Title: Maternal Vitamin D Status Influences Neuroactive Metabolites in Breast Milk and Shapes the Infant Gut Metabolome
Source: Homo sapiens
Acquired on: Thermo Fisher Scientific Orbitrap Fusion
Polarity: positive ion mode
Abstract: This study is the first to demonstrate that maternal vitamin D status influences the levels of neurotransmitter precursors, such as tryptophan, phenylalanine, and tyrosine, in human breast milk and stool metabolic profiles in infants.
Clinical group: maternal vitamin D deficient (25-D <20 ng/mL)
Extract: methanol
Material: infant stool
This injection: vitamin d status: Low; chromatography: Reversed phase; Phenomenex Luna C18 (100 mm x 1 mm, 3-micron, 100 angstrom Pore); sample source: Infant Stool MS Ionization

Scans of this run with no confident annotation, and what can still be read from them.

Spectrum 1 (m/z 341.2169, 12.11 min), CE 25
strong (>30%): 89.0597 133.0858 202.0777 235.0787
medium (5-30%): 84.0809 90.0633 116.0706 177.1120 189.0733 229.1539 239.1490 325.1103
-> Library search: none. No formula scored well. Small ions: 133.0858 C6H13O3+, 116.0706 C5H10NO2+, 89.0597 C4H9O2+, 84.0809 C5H10N+. Commonly read as 133.0858 (polyethylene glycol unit), 89.0597 (polyethylene glycol unit), though other structures fit.

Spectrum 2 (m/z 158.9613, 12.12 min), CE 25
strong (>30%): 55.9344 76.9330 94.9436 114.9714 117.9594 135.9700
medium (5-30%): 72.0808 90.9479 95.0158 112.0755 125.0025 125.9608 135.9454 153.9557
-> Reads as inorganic or metal-containing ion. Confidence 0.80.

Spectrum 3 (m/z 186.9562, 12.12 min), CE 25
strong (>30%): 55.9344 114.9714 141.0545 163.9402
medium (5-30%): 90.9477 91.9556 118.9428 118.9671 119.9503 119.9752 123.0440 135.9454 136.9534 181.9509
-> Reads as inorganic or metal-containing ion. Confidence 0.80.

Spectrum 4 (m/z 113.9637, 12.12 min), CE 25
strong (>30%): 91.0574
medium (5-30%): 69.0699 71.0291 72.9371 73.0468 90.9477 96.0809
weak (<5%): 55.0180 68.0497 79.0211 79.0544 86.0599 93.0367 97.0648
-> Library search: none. No formula scored well.

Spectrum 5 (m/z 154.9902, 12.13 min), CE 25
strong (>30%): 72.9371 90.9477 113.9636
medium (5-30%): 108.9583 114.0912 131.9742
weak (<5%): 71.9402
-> Reads as inorganic or metal-containing ion. Confidence 0.80.

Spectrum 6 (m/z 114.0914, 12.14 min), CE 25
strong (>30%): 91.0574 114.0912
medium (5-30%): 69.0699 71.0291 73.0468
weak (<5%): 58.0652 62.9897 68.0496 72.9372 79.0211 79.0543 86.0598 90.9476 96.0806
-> Composition C6H12NO+; not identified further. The spectrum may be mixed.

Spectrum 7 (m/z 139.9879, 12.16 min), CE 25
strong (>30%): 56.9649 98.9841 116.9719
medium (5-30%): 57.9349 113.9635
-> Reads as inorganic or metal-containing ion. Confidence 0.80.

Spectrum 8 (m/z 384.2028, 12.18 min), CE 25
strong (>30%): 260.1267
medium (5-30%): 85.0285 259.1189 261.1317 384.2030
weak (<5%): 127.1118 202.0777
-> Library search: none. No formula scored well. Small ions: 85.0285 C4H5O2+.

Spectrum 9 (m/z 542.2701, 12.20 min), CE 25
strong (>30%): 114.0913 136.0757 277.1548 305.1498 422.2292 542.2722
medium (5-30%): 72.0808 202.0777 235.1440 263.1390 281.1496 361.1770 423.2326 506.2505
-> Likely formula C25H39N3O10 ([M+H]+, ion C25H40N3O10+). Confidence 0.87.
Fragment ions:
72.0808 C4H10N+
114.0913 C6H12NO+
136.0757 C8H10NO+
235.1440 C13H19N2O2+
263.1390 C14H19N2O3+
277.1548 C15H21N2O3+
281.1496 C14H21N2O4+
305.1498 C16H21N2O4+
361.1770 C19H25N2O5+
422.2292 C21H32N3O6+
506.2505 C25H36N3O8+ (2 H2O lost)
542.2722 C25H40N3O10+ precursor
Possible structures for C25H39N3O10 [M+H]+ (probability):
0.15 CC(C)C(NC(=O)C(Cc1ccc(O)cc1)NC(=O)C(NC1OC(CO)C(O)C(O)C1O)C(C)C)C(=O)O (in silico)
0.85 none of these

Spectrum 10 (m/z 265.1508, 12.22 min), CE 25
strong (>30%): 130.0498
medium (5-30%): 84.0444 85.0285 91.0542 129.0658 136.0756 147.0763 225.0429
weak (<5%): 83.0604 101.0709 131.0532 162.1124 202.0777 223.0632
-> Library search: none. No formula scored well. Small ions: 147.0763 C5H11N2O3+, 130.0498 C5H8NO3+, 129.0658 C5H9N2O2+, 85.0285 C4H5O2+, 84.0444 C4H6NO+. Commonly read as 84.0444 (glutamate or glutamine fragment), though other structures fit. The spectrum may be mixed.

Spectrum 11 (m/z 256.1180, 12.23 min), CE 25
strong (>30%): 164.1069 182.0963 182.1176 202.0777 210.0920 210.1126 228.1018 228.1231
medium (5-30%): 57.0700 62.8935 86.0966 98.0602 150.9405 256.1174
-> Ion formula probably C12H18NO5+. Confidence 0.76.
Fragment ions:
57.0700 C4H9+
86.0966 C5H12N+
98.0602 C5H8NO+
164.1069 C10H14NO+ (C2H4O4 lost)
182.1176 C10H16NO2+ (C2H2O3 lost)
210.1126 C11H16NO3+ (CH2O2 lost)
228.1231 C11H18NO4+ (CO lost)
256.1174 C12H18NO5+ precursor

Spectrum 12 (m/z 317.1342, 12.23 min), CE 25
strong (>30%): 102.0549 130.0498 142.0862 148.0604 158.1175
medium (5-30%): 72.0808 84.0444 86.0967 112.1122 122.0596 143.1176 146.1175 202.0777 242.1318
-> Ion formula probably C13H21N2O7+. Class: Carboxylic acids and derivatives. Confidence 0.76.
Fragment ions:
72.0808 C4H10N+
84.0444 C4H6NO+
86.0967 C5H12N+
102.0549 C4H8NO2+
112.1122 C7H14N+
122.0596 C7H8NO+
130.0498 C5H8NO3+
142.0862 C7H12NO2+
143.1176 C7H15N2O+
146.1175 C7H16NO2+
148.0604 C5H10NO4+
158.1175 C8H16NO2+

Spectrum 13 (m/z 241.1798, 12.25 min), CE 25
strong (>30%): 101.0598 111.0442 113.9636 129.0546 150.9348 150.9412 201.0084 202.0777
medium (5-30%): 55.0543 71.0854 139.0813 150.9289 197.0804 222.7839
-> Composition C14H25O3+; not identified further. This scan alone may not settle the call. Much of the strong signal is not assigned to this ion.

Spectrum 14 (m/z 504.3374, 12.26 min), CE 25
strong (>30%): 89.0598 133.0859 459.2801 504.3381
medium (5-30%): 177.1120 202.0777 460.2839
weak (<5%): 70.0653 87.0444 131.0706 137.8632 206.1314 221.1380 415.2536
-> [M+NH4]+ of C22H46O11; best candidate, uncertain: CCOCCOCCOCCOCCOCCOCCOCCOCCOCCOCCO. Class: Organooxygen compounds. Confidence 0.62.
Fragment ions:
87.0444 C4H7O2+
89.0598 C4H9O2+
133.0859 C6H13O3+
177.1120 C8H17O4+
221.1380 C10H21O5+
415.2536 C18H39O10+ (C4H11NO lost)
459.2801 C20H43O11+ (C2H7N lost)
504.3381 C22H50NO11+ precursor
Possible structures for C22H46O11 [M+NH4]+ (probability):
0.62 CCOCCOCCOCCOCCOCCOCCOCCOCCOCCOCCO
0.03 OCCOCCOCCOCCOCCCCOCCOCCOCCOCCOCCO
0.35 none of these

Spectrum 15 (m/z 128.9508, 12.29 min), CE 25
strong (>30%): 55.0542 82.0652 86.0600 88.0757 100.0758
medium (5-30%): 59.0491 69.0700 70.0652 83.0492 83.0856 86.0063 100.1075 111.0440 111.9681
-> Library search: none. No formula scored well. The spectrum may be mixed.

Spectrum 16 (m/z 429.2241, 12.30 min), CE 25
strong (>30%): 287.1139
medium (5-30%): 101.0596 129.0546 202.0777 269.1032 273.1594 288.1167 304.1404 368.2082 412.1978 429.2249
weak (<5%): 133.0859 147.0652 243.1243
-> Ion formula probably C21H29N6O4+. Confidence 0.54.
Fragment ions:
101.0596 C5H9O2+
129.0546 C6H9O3+
147.0652 C6H11O4+
243.1243 C13H15N4O+
269.1032 C14H13N4O2+
273.1594 C16H21N2O2+
287.1139 C14H15N4O3+
304.1404 C14H18N5O3+
368.2082 C20H26N5O2+ (CH3NO2 lost)
412.1978 C21H26N5O4+ (NH3 lost)
429.2249 C21H29N6O4+ precursor

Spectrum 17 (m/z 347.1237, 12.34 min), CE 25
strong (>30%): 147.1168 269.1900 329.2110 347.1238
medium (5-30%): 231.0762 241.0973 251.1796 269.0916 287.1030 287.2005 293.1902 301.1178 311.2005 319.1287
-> Ion formula probably C17H19N2O6+. This scan alone may not settle the call. Confidence 0.73. The spectrum may be mixed.
Fragment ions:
147.1168 C11H15+
231.0762 C12H11N2O3+
241.0973 C14H13N2O2+
269.0916 C15H13N2O3+ (C2H6O3 lost)
287.1030 C15H15N2O4+ (C2H4O2 lost)
301.1178 C16H17N2O4+ (CH2O2 lost)
319.1287 C16H19N2O5+ (CO lost)
347.1238 C17H19N2O6+ precursor

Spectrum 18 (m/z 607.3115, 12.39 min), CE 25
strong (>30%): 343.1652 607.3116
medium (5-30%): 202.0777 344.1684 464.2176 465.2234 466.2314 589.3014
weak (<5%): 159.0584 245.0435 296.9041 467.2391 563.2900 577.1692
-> Likely formula C33H42N4O7 ([M+H]+, ion C33H43N4O7+). Class: Tetrapyrroles and derivatives. Confidence 0.83.
Fragment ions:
343.1652 C19H23N2O4+
464.2176 C26H30N3O5+
589.3014 C33H41N4O6+ (H2O lost)
607.3116 C33H43N4O7+ precursor

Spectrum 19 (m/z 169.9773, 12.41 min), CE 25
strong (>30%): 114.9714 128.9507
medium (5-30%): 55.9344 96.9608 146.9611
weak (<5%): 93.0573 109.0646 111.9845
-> Reads as inorganic or metal-containing ion. Confidence 0.80.

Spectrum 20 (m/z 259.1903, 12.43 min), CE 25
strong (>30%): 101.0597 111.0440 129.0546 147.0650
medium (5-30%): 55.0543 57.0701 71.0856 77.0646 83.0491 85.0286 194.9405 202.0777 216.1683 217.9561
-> [M+H]+ of C14H26O4; probably Mono(2-ethylhexyl) adipate, CCCCC(CC)COC(=O)CCCCC(=O)O or a near isomer. Confidence 0.81.
Fragment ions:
55.0543 C4H7+
57.0701 C4H9+
71.0856 C5H11+
83.0491 C5H7O+
85.0286 C4H5O2+
101.0597 C5H9O2+
111.0440 C6H7O2+
129.0546 C6H9O3+
147.0650 C6H11O4+
Possible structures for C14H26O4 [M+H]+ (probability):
0.20 Mono(2-ethylhexyl) adipate, CCCCC(CC)COC(=O)CCCCC(=O)O
0.04 Diisobutyl adipate, CC(C)COC(=O)CCCCC(=O)OCC(C)C
0.76 none of these

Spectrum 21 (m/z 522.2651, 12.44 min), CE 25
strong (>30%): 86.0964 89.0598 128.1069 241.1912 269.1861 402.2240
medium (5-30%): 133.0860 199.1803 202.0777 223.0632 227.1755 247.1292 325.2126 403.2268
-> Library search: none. Ranked ion formulas (unconfirmed): C22H40N3O11+ (86% of fragment height). Small ions: 133.0860 C6H13O3+, 128.1069 C7H14NO+, 89.0598 C4H9O2+, 86.0964 C5H12N+. Commonly read as 133.0860 (polyethylene glycol unit), 89.0598 (polyethylene glycol unit), 86.0964 (leucine or isoleucine immonium), though other structures fit.

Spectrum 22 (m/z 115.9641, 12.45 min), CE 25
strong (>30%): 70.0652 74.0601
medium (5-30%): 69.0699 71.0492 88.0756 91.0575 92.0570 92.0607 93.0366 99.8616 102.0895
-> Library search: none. No formula scored well. The spectrum may be mixed.

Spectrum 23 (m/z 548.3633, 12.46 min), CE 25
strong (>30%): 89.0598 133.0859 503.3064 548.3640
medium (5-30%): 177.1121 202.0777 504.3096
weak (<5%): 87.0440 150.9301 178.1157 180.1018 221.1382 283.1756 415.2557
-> Likely formula C24H50O12 ([M+NH4]+, ion C24H54NO12+). Class: Organooxygen compounds. Confidence 0.77.
Fragment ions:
87.0440 C4H7O2+
89.0598 C4H9O2+
133.0859 C6H13O3+
177.1121 C8H17O4+
180.1018 C10H14NO2+
221.1382 C10H21O5+
283.1756 C12H27O7+
503.3064 C22H47O12+ (C2H7N lost)
548.3640 C24H54NO12+ precursor
Possible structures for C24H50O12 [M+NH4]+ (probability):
0.17 CCOCCOCCOCCOCCOCCOCCOCCOCCOCCOCCOCCO (in silico)
0.83 none of these

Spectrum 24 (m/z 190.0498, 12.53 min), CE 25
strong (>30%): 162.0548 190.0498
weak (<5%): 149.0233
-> Likely formula C10H7NO3 ([M+H]+, ion C10H8NO3+). Confidence 0.88.
Fragment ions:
162.0548 C9H8NO2+ (CO lost)
190.0498 C10H8NO3+ precursor
Possible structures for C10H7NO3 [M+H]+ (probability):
0.44 Kynurenic acid, O=C(O)c1cc(=O)c2ccccc2[nH]1
0.56 none of these

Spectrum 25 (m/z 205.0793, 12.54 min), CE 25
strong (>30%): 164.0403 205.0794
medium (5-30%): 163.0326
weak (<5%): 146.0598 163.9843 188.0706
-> Likely formula C11H12N2S ([M+H]+, ion C11H13N2S+). Confidence 0.76.
Fragment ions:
163.0326 C8H7N2S+ (C3H6 lost)
164.0403 C8H8N2S+•
205.0794 C11H13N2S+ precursor
Possible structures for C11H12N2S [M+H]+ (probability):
0.21 1-methyl-2-prop-2-enylsulfanylbenzimidazole, C=CCSc1nc2ccccc2n1C
0.79 none of these

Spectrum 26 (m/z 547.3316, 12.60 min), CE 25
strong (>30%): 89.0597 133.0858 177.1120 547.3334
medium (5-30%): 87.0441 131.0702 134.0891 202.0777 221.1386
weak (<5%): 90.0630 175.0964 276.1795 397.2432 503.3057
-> [M+H]+ of C24H50O13; best candidate, uncertain: dodecaethylene glycol, OCCOCCOCCOCCOCCOCCOCCOCCOCCOCCOCCOCCO. Class: Organooxygen compounds. Confidence 0.69.
Fragment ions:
87.0441 C4H7O2+
89.0597 C4H9O2+
131.0702 C6H11O3+
133.0858 C6H13O3+
177.1120 C8H17O4+
221.1386 C10H21O5+
503.3057 C22H47O12+ (C2H4O lost)
547.3334 C24H51O13+ precursor
Possible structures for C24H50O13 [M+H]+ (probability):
0.69 dodecaethylene glycol, OCCOCCOCCOCCOCCOCCOCCOCCOCCOCCOCCOCCO
0.31 none of these

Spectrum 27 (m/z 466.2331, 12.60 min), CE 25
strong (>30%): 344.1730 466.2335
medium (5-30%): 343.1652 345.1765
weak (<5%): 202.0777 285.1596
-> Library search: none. No formula scored well.

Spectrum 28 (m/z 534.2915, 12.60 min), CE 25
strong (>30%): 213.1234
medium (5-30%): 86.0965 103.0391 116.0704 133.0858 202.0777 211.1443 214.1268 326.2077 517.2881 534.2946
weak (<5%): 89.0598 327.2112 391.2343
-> Likely formula C26H39N5O7 ([M+H]+, ion C26H40N5O7+). Confidence 0.88.
Fragment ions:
86.0965 C5H12N+
103.0391 C4H7O3+
116.0704 C5H10NO2+
211.1443 C11H19N2O2+
213.1234 C10H17N2O3+
326.2077 C16H28N3O4+
534.2946 C26H40N5O7+ precursor

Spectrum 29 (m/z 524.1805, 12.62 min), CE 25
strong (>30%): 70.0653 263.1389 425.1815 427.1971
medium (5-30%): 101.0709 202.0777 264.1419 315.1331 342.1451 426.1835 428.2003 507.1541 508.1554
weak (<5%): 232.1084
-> Likely formula C22H26N4O8S ([M+NH4]+, ion C22H30N5O8S+). Confidence 0.88.
Fragment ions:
70.0653 C4H8N+
101.0709 C4H9N2O+
232.1084 C12H14N3O2+
263.1389 C14H19N2O3+
425.1815 C22H25N4O5+ (H5NO3S lost)
427.1971 C22H27N4O5+ (H3NO3S lost)
507.1541 C22H27N4O8S+ (NH3 lost)
